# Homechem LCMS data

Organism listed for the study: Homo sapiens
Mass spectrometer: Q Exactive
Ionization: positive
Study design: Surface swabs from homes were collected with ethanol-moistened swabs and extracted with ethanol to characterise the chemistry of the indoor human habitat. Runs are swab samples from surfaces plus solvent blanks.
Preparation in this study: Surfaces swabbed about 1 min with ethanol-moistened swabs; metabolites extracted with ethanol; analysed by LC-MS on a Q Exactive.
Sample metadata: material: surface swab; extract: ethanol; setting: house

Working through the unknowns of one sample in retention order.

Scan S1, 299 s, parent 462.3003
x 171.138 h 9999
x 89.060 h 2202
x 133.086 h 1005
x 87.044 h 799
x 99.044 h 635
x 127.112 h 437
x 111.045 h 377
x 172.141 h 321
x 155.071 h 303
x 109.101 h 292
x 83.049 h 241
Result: By mass alone: 171.138 C10H19O2+, 133.086 C6H13O3+, 99.044 C5H7O2+, 89.060 C4H9O2+, 87.044 C4H7O2+. Candidate ion formulas, none certain: C23H45NO6P+, score 0.12.

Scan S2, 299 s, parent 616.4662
x 117.091 h 9999 assignment C6H13O2+
x 175.133 h 4460 assignment C9H19O3+
x 115.076 h 2003 assignment C6H11O2+
x 171.138 h 1953 assignment C10H19O2+
x 233.175 h 1684 assignment C12H25O4+
x 89.060 h 1173 assignment C4H9O2+
x 87.044 h 1001 assignment C4H7O2+
x 123.081 h 959 assignment C8H11O+
x 125.097 h 909 assignment C8H13O+
x 99.081 h 842 assignment C6H11O+
x 81.070 h 806 assignment C6H9+
x 97.065 h 644 assignment C6H9O+
x 101.096 h 613 assignment C6H13O+
x 107.086 h 596 assignment C8H11+
x 95.086 h 503 assignment C7H11+
x 133.086 h 502 assignment C6H13O3+
x 99.044 h 493 assignment C5H7O2+
x 227.128 h 485 assignment C12H19O4+
x 413.219 h 471
x 93.070 h 427 assignment C7H9+
x 83.086 h 414 assignment C6H11+
x 291.219 h 387
Result: [M+NH4]+ of C30H62O11; best candidate, uncertain: PPG (10), CC(O)COC(C)COC(C)COC(C)COC(C)COC(C)COC(C)COC(C)COC(C)COC(C)CO.
Structure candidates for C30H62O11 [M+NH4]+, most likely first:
- PPG (10), CC(O)COC(C)COC(C)COC(C)COC(C)COC(C)COC(C)COC(C)COC(C)COC(C)CO: 68%
- CC(O)COC(C)COC(C)COC(C)COC(C)COCC(C)OCC(C)OCC(C)OCC(C)OCC(C)O: 7%
- none of these: 25%

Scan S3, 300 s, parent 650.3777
x 227.128 h 9999 assignment C12H19O4+
x 125.096 h 6728 assignment C8H13O+
x 189.112 h 5781 assignment C9H17O4+
x 97.102 h 3974 assignment C7H13+
x 445.245 h 2907 assignment C22H37O9+
x 109.102 h 2678 assignment C8H13+
x 107.086 h 2170 assignment C8H11+
x 427.233 h 1999 assignment C22H35O8+
x 415.233 h 1882 assignment C21H35O8+
x 245.139 h 1739 assignment C12H21O5+
x 397.224 h 1731 assignment C21H33O7+
x 399.239 h 1631 assignment C21H35O7+
x 171.103 h 1553 assignment C9H15O3+
x 173.118 h 1534 assignment C9H17O3+
x 569.336 h 1474 assignment C30H49O10+ (CH7NO3 lost)
x 83.086 h 1376 assignment C6H11+
x 155.107 h 1161 assignment C9H15O2+
x 81.070 h 1000 assignment C6H9+
x 135.080 h 993 assignment C9H11O+
x 153.091 h 903 assignment C9H13O2+
x 93.070 h 849 assignment C7H9+
x 79.055 h 770 assignment C6H7+
Result: Best ion formula, uncertain: C31H56NO13+.

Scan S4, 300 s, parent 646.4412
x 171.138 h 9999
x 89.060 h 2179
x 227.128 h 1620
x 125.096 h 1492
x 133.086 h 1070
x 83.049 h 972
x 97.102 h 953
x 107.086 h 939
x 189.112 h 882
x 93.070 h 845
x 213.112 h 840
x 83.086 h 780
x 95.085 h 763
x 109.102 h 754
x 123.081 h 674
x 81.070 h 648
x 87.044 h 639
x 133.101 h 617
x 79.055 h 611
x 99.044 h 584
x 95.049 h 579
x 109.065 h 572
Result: By mass alone: 171.138 C10H19O2+, 133.101 C10H13+, 133.086 C6H13O3+, 125.096 C8H13O+, 123.081 C8H11O+, 109.102 C8H13+, 109.065 C7H9O+, 107.086 C8H11+, 99.044 C5H7O2+, 97.102 C7H13+, 95.085 C7H11+, 95.049 C6H7O+, 93.070 C7H9+, 89.060 C4H9O2+, 87.044 C4H7O2+, 83.086 C6H11+, 83.049 C5H7O+, 81.070 C6H9+, 79.055 C6H7+.

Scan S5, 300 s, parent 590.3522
x 125.096 h 9999 assignment C8H13O+
x 227.128 h 8500 assignment C12H19O4+
x 189.112 h 7426 assignment C9H17O4+
x 123.081 h 7118 assignment C8H11O+
x 97.101 h 5766 assignment C7H13+
x 555.316 h 4895 assignment C29H47O10+ (H2O + NH3 lost)
x 95.086 h 3762 assignment C7H11+
x 369.227 h 3579 assignment C20H33O6+
x 107.086 h 3134 assignment C8H11+
x 81.070 h 3020 assignment C6H9+
x 413.217 h 2988 assignment C21H33O8+
x 385.224 h 2607 assignment C20H33O7+
x 151.076 h 2136 assignment C9H11O2+
x 153.092 h 2130 assignment C9H13O2+
x 187.097 h 2013 assignment C9H15O4+
x 83.086 h 1950 assignment C6H11+
x 79.055 h 1931 assignment C6H7+
x 141.091 h 1907 assignment C8H13O2+
x 93.070 h 1782 assignment C7H9+
x 109.101 h 1704 assignment C8H13+
x 171.103 h 1642 assignment C9H15O3+
x 245.138 h 1622 assignment C12H21O5+
Result: Best ion formula, uncertain: C29H52NO11+.

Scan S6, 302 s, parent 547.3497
x 125.096 h 9999 assignment C8H13O+
x 97.101 h 7001 assignment C7H13+
x 189.113 h 6601 assignment C9H17O4+
x 387.239 h 5253 assignment C20H35O7+
x 369.228 h 2895 assignment C20H33O6+
x 107.086 h 2778 assignment C8H11+
x 227.128 h 2091 assignment C12H19O4+
x 83.086 h 2064 assignment C6H11+
x 359.244 h 1977 assignment C19H35O6+
x 143.107 h 1708 assignment C8H15O2+
x 245.139 h 1678 assignment C12H21O5+
x 217.144 h 1633 assignment C11H21O4+
x 79.055 h 1621 assignment C6H7+
x 529.338 h 1518 assignment C28H49O9+ (H2O lost)
x 511.328 h 1437 assignment C28H47O8+ (2 H2O lost)
x 81.070 h 1202 assignment C6H9+
x 153.091 h 1178 assignment C9H13O2+
x 171.102 h 996 assignment C9H15O3+
x 135.081 h 755 assignment C9H11O+
x 83.049 h 721 assignment C5H7O+
x 199.133 h 698 assignment C11H19O3+
x 109.101 h 627 assignment C8H13+
Result: C28H51O10+; most likely C28H50O10 as [M+H]+. No structure assigned.

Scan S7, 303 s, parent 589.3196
x 125.096 h 9999 assignment C8H13O+
x 227.128 h 9672 assignment C12H19O4+
x 97.101 h 7973 assignment C7H13+
x 189.113 h 6762 assignment C9H17O4+
x 83.086 h 5180 assignment C6H11+
x 213.112 h 4780 assignment C11H17O4+
x 401.217 h 4074 assignment C20H33O8+
x 383.207 h 3442 assignment C20H31O7+
x 153.091 h 3230 assignment C9H13O2+
x 175.097 h 3000 assignment C8H15O4+
x 107.086 h 2903 assignment C8H11+
x 111.081 h 2783 assignment C7H11O+
x 397.223 h 2242 assignment C21H33O7+
x 171.102 h 2036 assignment C9H15O3+
x 157.086 h 2003 assignment C8H13O3+
x 139.076 h 1937 assignment C8H11O2+
x 553.300 h 1892 assignment C29H45O10+ (2 H2O lost)
x 415.233 h 1883 assignment C21H35O8+
x 203.107 h 1758 assignment C13H15O2+
x 571.309 h 1733
x 93.070 h 1572 assignment C7H9+
x 81.070 h 1442 assignment C6H9+
Result: Best ion formula, uncertain: C29H49O12+.

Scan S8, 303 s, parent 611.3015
x 611.302 h 9999 assignment precursor
x 423.197 h 2049
x 211.095 h 1598 assignment C9H16NaO4+
x 437.215 h 1333 assignment C21H34NaO8+
x 125.096 h 1125 assignment C8H13O+
x 227.128 h 1032 assignment C12H19O4+
x 197.079 h 826 assignment C8H14NaO4+
x 97.101 h 689 assignment C7H13+
x 83.086 h 486 assignment C6H11+
x 213.111 h 478
x 107.085 h 474 assignment C8H11+
x 111.080 h 465 assignment C7H11O+
x 189.111 h 459
x 93.070 h 364 assignment C7H9+
x 109.065 h 324 assignment C7H9O+
x 81.070 h 316 assignment C6H9+
x 89.060 h 298 assignment C4H9O2+
x 109.101 h 293 assignment C8H13+
x 95.049 h 287 assignment C6H7O+
x 133.101 h 274 assignment C10H13+
x 95.085 h 267 assignment C7H11+
x 79.054 h 256 assignment C6H7+
Result: Best ion formula, uncertain: C29H48NaO12+.

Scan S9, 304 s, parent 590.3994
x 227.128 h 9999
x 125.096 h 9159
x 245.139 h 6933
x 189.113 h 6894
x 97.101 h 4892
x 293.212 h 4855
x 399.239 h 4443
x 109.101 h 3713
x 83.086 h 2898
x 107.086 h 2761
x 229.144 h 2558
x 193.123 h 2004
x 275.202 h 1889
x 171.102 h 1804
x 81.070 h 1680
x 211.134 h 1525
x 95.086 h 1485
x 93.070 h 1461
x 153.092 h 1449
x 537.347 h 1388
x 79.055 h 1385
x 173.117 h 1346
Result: By mass alone: 171.102 C9H15O3+, 125.096 C8H13O+, 109.101 C8H13+, 107.086 C8H11+, 97.101 C7H13+, 95.086 C7H11+, 93.070 C7H9+, 83.086 C6H11+, 81.070 C6H9+, 79.055 C6H7+.

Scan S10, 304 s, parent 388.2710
x 93.070 h 9999 assignment C7H9+
x 91.055 h 4460 assignment C7H7+
x 370.332 h 2876
x 111.081 h 2646 assignment C7H11O+
x 170.119 h 2605 assignment C9H16NO2+
x 81.070 h 1712 assignment C6H9+
x 95.086 h 1610 assignment C7H11+
x 133.065 h 1592 assignment C9H9O+
x 125.096 h 1570 assignment C8H13O+
x 95.049 h 1456 assignment C6H7O+
x 107.086 h 1385 assignment C8H11+
x 352.323 h 1252
x 109.101 h 1169 assignment C8H13+
x 83.086 h 1081 assignment C6H11+
x 101.060 h 979 assignment C5H9O2+
x 140.107 h 962 assignment C8H14NO+
x 105.070 h 912 assignment C8H9+
x 97.102 h 906 assignment C7H13+
x 133.102 h 864 assignment C10H13+
x 322.310 h 853
x 135.081 h 765 assignment C9H11O+
x 370.252 h 713
Result: Best ion formula, uncertain: C20H38NO6+. This scan alone may not settle the call.

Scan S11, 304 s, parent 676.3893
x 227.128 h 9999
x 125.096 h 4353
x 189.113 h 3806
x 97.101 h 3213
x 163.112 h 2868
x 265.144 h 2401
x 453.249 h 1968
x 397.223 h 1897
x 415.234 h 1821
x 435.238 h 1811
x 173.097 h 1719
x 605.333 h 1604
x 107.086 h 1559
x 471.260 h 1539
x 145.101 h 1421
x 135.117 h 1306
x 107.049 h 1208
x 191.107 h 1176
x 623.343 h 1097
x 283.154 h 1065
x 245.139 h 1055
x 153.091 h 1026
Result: By mass alone: 163.112 C11H15O+, 145.101 C11H13+, 135.117 C10H15+, 125.096 C8H13O+, 107.086 C8H11+, 107.049 C7H7O+, 97.101 C7H13+. Candidate ion formulas, none certain: C33H58NO13+, score 0.11.

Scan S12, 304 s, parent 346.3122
x 346.311 h 9999 assignment precursor
x 91.054 h 4665 assignment C7H7+
x 254.248 h 3264 assignment C16H32NO+ (C7H8 lost)
x 119.086 h 685 assignment C9H11+
x 226.217 h 134
Result: C23H40NO+; most likely C23H40NO as [M]+. No structure assigned. Class: Benzene and substituted derivatives.
Structure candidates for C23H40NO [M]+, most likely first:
- CC(=O)CCCCCCCCCCCC[N+](C)(C)Cc1ccccc1: 6%
- CCCCCCCCCCCC(=O)CC[N+](C)(C)Cc1ccccc1 (in silico): 4%
- CCCCCCCCC(=O)CCCCC[N+](C)(C)Cc1ccccc1 (in silico): 3%
- none of these: 87%

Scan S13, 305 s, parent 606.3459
x 227.128 h 9999 assignment C12H19O4+
x 125.096 h 8446 assignment C8H13O+
x 189.113 h 6078 assignment C9H17O4+
x 97.101 h 4858 assignment C7H13+
x 107.086 h 3078 assignment C8H11+
x 245.139 h 3029 assignment C12H21O5+
x 83.086 h 2678 assignment C6H11+
x 109.101 h 2497 assignment C8H13+
x 95.086 h 2290 assignment C7H11+
x 241.144 h 2228 assignment C13H21O4+
x 213.113 h 2217 assignment C11H17O4+
x 93.070 h 2008 assignment C7H9+
x 89.060 h 1949 assignment C4H9O2+
x 153.091 h 1940 assignment C9H13O2+
x 81.070 h 1920 assignment C6H9+
x 135.081 h 1769 assignment C9H11O+
x 171.102 h 1716 assignment C9H15O3+
x 291.196 h 1489 assignment C18H27O3+
x 111.081 h 1445 assignment C7H11O+
x 401.216 h 1411 assignment C20H33O8+
x 397.223 h 1402 assignment C21H33O7+
x 149.096 h 1368 assignment C10H13O+
Result: Best ion formula, uncertain: C29H52NO12+.

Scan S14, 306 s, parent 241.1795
x 81.070 h 9999 assignment C6H9+
x 93.070 h 7226 assignment C7H9+
x 149.133 h 6669 assignment C11H17+ (C3H8O3 lost)
x 107.086 h 4318 assignment C8H11+
x 159.117 h 4057 assignment C12H15+ (C2H10O3 lost)
x 95.086 h 3523 assignment C7H11+
x 135.117 h 2998 assignment C10H15+
x 133.102 h 2778
x 121.101 h 2741 assignment C9H13+
x 79.055 h 2719 assignment C6H7+
x 195.138 h 2641 assignment C12H19O2+ (C2H6O lost)
x 91.054 h 2314 assignment C7H7+
x 83.086 h 2191 assignment C6H11+
x 200.238 h 2162
x 117.070 h 2143 assignment C9H9+
x 131.086 h 2077 assignment C10H11+
x 177.128 h 1870 assignment C12H17O+ (C2H8O2 lost)
x 97.065 h 1819 assignment C6H9O+
x 111.081 h 1461 assignment C7H11O+
x 85.065 h 1184 assignment C5H9O+
x 105.070 h 1113 assignment C8H9+
x 185.133 h 988
Result: A weak lead: FA 12:2;O ethyl ester, C14H24O3, [M+H]+.

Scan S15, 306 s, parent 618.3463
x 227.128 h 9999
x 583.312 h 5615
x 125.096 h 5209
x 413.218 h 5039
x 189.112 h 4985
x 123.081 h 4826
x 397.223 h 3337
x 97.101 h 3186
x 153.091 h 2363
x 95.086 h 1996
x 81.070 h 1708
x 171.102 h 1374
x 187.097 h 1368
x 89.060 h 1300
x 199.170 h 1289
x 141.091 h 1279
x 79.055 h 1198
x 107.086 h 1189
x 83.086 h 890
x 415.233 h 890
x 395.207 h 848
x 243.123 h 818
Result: By mass alone: 171.102 C9H15O3+, 141.091 C8H13O2+, 125.096 C8H13O+, 123.081 C8H11O+, 107.086 C8H11+, 97.101 C7H13+, 95.086 C7H11+, 89.060 C4H9O2+, 83.086 C6H11+, 81.070 C6H9+, 79.055 C6H7+.

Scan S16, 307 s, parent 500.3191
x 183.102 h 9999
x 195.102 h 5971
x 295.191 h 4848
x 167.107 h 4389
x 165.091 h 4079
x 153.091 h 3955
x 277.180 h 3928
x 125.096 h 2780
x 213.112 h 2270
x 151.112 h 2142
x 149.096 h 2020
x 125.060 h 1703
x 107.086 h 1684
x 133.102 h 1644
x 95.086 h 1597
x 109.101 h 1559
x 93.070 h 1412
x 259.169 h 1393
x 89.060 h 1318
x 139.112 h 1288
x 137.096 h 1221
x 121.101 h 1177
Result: By mass alone: 151.112 C10H15O+, 149.096 C10H13O+, 139.112 C9H15O+, 137.096 C9H13O+, 133.102 C10H13+, 125.096 C8H13O+, 125.060 C7H9O2+, 121.101 C9H13+, 109.101 C8H13+, 107.086 C8H11+, 95.086 C7H11+, 93.070 C7H9+, 89.060 C4H9O2+.

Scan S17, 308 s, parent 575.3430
x 125.096 h 9999 assignment C8H13O+
x 189.112 h 8144 assignment C9H17O4+
x 97.101 h 7128 assignment C7H13+
x 227.128 h 7035 assignment C12H19O4+
x 387.238 h 3955 assignment C20H35O7+
x 369.228 h 3457 assignment C20H33O6+
x 107.086 h 2162 assignment C8H11+
x 539.322 h 2129 assignment C29H47O9+ (2 H2O lost)
x 415.233 h 1913 assignment C21H35O8+
x 83.086 h 1877 assignment C6H11+
x 245.139 h 1772 assignment C12H21O5+
x 153.091 h 1737 assignment C9H13O2+
x 171.102 h 1719 assignment C9H15O3+
x 557.333 h 1399 assignment C29H49O10+ (H2O lost)
x 143.107 h 1060 assignment C8H15O2+
x 79.055 h 1053 assignment C6H7+
x 397.222 h 977 assignment C21H33O7+
x 135.081 h 882 assignment C9H11O+
x 81.070 h 831 assignment C6H9+
x 93.070 h 633 assignment C7H9+
x 109.101 h 418 assignment C8H13+
x 277.180 h 408 assignment C17H25O3+
Result: Best ion formula, uncertain: C29H51O11+.

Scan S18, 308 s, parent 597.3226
x 597.324 h 9999 assignment precursor
x 409.220 h 2184 assignment C20H34NaO7+
x 125.096 h 1133 assignment C8H13O+
x 227.128 h 1084 assignment C12H19O4+
x 211.094 h 1064 assignment C9H16NaO4+
x 89.060 h 945 assignment C4H9O2+
x 437.215 h 872 assignment C21H34NaO8+
x 97.101 h 697 assignment C7H13+
x 183.099 h 659 assignment C8H16NaO3+
x 107.086 h 636 assignment C8H11+
x 199.169 h 492 assignment C12H23O2+
x 133.086 h 447 assignment C6H13O3+
x 189.112 h 410 assignment C9H17O4+
x 95.085 h 388 assignment C7H11+
x 249.109 h 376 assignment C12H18NaO4+
x 81.070 h 358 assignment C6H9+
x 79.054 h 353 assignment C6H7+
x 109.101 h 283 assignment C8H13+
x 87.044 h 272 assignment C4H7O2+
x 167.070 h 258 assignment C9H11O3+
x 99.044 h 229 assignment C5H7O2+
x 93.070 h 228 assignment C7H9+
Result: Best ion formula, uncertain: C29H50NaO11+.

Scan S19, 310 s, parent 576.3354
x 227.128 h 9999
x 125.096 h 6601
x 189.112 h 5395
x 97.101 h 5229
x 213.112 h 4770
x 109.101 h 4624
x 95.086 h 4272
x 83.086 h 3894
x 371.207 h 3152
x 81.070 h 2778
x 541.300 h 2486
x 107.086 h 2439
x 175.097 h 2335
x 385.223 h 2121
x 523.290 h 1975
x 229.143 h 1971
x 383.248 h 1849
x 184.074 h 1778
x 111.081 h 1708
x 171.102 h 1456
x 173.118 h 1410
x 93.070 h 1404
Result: Neutral losses: H2O + NH3 to 541.300. By mass alone: 173.118 C9H17O3+, 171.102 C9H15O3+, 125.096 C8H13O+, 111.081 C7H11O+, 109.101 C8H13+, 107.086 C8H11+, 97.101 C7H13+, 95.086 C7H11+, 93.070 C7H9+, 83.086 C6H11+, 81.070 C6H9+.

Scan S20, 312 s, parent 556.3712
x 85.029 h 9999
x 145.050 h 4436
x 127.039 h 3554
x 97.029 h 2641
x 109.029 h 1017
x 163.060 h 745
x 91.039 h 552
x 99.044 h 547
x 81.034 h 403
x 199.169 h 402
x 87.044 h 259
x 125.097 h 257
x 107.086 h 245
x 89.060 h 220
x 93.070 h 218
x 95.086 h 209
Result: By mass alone: 127.039 C6H7O3+, 109.029 C6H5O2+, 99.044 C5H7O2+, 97.029 C5H5O2+, 91.039 C3H7O3+, 85.029 C4H5O2+.

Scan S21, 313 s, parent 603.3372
x 227.128 h 9999 assignment C12H19O4+
x 125.096 h 7153 assignment C8H13O+
x 189.112 h 6284 assignment C9H17O4+
x 97.101 h 5488 assignment C7H13+
x 415.233 h 4262 assignment C21H35O8+
x 397.223 h 4172 assignment C21H33O7+
x 153.091 h 2798 assignment C9H13O2+
x 107.086 h 1867 assignment C8H11+
x 83.086 h 1556 assignment C6H11+
x 171.102 h 1535 assignment C9H15O3+
x 567.318 h 1448 assignment C30H47O10+ (2 H2O lost)
x 245.139 h 1282 assignment C12H21O5+
x 379.212 h 1154 assignment C21H31O6+
x 585.328 h 993 assignment C30H49O11+ (H2O lost)
x 549.306 h 974 assignment C30H45O9+ (3 H2O lost)
x 135.081 h 912 assignment C9H11O+
x 199.169 h 909 assignment C12H23O2+
x 79.055 h 759 assignment C6H7+
x 89.060 h 722 assignment C4H9O2+
x 81.070 h 701 assignment C6H9+
x 143.107 h 482 assignment C8H15O2+
x 93.070 h 478 assignment C7H9+
Result: Best ion formula, uncertain: C30H51O12+.

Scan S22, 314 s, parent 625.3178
x 625.320 h 9999 assignment precursor
x 437.215 h 2678 assignment C21H34NaO8+
x 211.095 h 2372 assignment C9H16NaO4+
x 199.170 h 1520 assignment C12H23O2+
x 227.128 h 1160 assignment C12H19O4+
x 125.096 h 1129 assignment C8H13O+
x 89.060 h 1012 assignment C4H9O2+
x 189.113 h 637 assignment C9H17O4+
x 97.102 h 604 assignment C7H13+
x 81.070 h 419 assignment C6H9+
x 133.086 h 401 assignment C6H13O3+
x 95.086 h 397 assignment C7H11+
x 87.044 h 379 assignment C4H7O2+
x 107.086 h 359 assignment C8H11+
x 121.102 h 302 assignment C9H13+
x 200.173 h 300
x 109.101 h 288 assignment C8H13+
x 135.080 h 286 assignment C9H11O+
x 93.070 h 274 assignment C7H9+
x 123.081 h 261 assignment C8H11O+
x 85.065 h 249 assignment C5H9O+
x 79.055 h 225 assignment C6H7+
Result: Best ion formula, uncertain: C30H50NaO12+.
